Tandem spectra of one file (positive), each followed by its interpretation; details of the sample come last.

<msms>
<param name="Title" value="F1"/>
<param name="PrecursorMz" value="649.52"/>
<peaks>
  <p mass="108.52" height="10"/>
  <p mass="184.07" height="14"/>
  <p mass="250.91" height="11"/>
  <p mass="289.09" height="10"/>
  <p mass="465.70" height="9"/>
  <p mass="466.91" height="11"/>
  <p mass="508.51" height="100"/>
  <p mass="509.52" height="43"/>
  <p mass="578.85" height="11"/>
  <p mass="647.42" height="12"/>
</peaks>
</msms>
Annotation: Tentative composition C36H70N2NaO6+. This ion alone may not settle the call. It comes off at 6.9 min.

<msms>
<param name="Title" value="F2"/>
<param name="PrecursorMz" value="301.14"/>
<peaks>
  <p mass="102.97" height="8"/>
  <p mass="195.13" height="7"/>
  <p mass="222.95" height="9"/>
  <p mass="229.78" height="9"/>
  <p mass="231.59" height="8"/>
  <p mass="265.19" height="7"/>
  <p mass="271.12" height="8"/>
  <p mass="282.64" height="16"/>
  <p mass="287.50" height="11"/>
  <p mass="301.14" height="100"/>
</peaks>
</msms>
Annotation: Tentative composition C16H22NaO4+. A better scan would help confirm this. It comes off at 6.1 min.

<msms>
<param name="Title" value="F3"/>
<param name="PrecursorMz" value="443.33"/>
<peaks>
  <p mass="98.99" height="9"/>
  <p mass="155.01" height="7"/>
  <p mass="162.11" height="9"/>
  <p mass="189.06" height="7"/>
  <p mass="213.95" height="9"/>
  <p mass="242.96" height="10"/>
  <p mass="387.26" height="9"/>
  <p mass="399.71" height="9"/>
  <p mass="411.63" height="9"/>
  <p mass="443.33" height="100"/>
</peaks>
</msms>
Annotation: Tentative composition C23H48NaO6+. This ion alone may not settle the call. It comes off at 6.6 min.

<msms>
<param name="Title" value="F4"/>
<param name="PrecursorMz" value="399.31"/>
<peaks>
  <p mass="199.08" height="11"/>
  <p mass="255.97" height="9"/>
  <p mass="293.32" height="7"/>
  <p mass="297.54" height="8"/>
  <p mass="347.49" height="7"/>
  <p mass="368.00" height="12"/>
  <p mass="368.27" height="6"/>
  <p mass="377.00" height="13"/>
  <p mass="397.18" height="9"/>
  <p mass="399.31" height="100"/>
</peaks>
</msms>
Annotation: Composition C21H44NaO5+; not identified further. This ion alone may not settle the call. It comes off at 6.6 min.

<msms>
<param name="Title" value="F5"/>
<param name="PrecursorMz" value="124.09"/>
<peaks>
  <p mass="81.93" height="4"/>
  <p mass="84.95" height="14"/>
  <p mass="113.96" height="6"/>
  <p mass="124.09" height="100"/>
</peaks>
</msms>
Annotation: Tentative composition C6H10N3+. A better scan would help confirm this. It comes off at 6.7 min.

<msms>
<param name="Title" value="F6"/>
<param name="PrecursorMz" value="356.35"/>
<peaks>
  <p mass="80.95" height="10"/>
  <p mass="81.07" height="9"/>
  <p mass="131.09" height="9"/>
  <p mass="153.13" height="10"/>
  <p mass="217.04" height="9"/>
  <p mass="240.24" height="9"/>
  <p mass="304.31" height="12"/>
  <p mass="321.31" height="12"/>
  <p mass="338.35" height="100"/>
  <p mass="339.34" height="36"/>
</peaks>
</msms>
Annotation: Composition C22H46NO2+; not identified further. A better scan would help confirm this. It comes off at 7.0 min.

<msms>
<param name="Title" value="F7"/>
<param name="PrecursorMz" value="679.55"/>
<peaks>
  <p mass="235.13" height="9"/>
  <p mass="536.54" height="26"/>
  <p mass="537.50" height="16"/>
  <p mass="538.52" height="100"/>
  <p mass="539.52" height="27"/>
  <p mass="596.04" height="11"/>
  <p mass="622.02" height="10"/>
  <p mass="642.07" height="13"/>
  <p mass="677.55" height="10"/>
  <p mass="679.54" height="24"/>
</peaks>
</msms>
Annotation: Likely the lipid PE-Cer 34:0;O3 (C36H75N2O7P, [M+H]+). A better scan would help confirm this. It comes off at 6.4 min.

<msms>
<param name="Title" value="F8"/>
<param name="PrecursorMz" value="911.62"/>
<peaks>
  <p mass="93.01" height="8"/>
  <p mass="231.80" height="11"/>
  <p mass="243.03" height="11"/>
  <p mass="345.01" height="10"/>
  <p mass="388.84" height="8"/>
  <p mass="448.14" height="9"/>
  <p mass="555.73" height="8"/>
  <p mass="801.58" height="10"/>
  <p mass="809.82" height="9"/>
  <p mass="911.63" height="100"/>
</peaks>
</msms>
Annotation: Tentative composition C45H92NaO16+. This ion alone may not settle the call. It comes off at 6.2 min.

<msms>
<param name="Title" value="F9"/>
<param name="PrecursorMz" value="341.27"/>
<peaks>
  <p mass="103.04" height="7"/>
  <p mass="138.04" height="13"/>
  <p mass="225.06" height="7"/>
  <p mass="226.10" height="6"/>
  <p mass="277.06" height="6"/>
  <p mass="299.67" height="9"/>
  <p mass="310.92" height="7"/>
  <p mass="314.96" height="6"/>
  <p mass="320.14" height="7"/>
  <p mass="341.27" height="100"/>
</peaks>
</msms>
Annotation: Tentative composition C20H37O4+. A better scan would help confirm this. It comes off at 6.5 min.

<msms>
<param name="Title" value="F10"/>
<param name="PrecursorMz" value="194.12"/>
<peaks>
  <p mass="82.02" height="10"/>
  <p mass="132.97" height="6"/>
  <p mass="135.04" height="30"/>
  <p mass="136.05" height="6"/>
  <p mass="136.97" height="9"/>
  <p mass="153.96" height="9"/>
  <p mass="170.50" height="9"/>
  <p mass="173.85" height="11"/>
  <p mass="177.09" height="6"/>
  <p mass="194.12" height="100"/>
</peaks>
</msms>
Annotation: Composition C11H16NO2+; not identified further. A better scan would help confirm this. It comes off at 6.3 min.

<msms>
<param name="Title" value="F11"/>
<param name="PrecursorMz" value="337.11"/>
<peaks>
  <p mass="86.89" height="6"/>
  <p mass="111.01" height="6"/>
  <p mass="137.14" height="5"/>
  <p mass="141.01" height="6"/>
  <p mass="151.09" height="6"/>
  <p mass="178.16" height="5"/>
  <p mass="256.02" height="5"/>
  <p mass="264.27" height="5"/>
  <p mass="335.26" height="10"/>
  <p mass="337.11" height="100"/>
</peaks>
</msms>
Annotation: Tentative composition C18H18NaO5+. A better scan would help confirm this. It comes off at 7.1 min.

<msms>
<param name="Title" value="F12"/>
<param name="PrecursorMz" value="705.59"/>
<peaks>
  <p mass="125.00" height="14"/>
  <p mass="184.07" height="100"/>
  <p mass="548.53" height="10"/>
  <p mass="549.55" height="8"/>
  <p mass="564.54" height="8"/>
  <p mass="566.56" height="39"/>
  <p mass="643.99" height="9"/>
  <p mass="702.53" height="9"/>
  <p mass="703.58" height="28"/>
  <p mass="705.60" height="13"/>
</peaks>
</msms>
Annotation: Tentatively the lipid SM 34:0;O2 (C39H81N2O6P, [M+H]+). A better scan would help confirm this. It comes off at 6.8 min.

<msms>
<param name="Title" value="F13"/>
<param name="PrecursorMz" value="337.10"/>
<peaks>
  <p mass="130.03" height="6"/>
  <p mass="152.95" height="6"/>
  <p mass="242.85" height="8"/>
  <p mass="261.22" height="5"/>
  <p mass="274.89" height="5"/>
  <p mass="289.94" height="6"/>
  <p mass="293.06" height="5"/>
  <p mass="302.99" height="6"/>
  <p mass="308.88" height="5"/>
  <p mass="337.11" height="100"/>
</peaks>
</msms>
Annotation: Tentative composition C18H18NaO5+. This ion alone may not settle the call. It comes off at 6.4 min.

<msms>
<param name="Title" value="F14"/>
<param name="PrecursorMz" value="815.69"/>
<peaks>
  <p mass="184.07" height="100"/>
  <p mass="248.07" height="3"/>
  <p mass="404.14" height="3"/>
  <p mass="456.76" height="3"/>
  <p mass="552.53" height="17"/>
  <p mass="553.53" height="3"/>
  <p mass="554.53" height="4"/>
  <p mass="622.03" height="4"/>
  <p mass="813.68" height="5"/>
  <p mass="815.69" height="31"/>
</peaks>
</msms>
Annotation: Likely the lipid SM 42:1;O2 (C47H95N2O6P, [M+H]+). A better scan would help confirm this. It comes off at 6.7 min.

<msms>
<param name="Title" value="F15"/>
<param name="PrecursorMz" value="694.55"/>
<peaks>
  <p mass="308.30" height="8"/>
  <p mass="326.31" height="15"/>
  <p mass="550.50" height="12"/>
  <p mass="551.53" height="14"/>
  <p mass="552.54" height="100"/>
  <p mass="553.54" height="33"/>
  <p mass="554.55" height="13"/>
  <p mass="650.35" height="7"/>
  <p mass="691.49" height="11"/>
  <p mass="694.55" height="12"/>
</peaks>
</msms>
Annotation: Tentatively the lipid PE-Cer 35:0;O3 (C37H77N2O7P, [M+H]+). The selected precursor is its M+1 isotope peak. It comes off at 6.7 min.

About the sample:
Acquired on: impact
Run type: blank
Method: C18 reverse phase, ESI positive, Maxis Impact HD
Title: Malawi Legume Study
Accession: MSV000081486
